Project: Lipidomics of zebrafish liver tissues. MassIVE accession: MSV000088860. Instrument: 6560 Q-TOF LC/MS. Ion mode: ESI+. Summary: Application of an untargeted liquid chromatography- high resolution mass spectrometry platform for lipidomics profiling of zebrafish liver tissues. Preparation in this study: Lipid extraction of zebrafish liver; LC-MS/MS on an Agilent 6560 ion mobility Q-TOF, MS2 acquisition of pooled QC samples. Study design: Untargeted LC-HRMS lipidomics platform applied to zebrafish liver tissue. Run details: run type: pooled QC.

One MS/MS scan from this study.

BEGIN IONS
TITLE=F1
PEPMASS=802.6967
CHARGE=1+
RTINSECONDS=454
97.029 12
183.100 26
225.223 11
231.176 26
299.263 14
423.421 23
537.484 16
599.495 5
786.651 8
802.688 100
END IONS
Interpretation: Best ion formula, uncertain: C50H92NO6+.
Fragment ions: 802.688 C50H92NO6+ (precursor); 537.484 C34H65O4+; 423.421 C28H55O2+; 183.100 C10H15O3+; 97.029 C5H5O2+
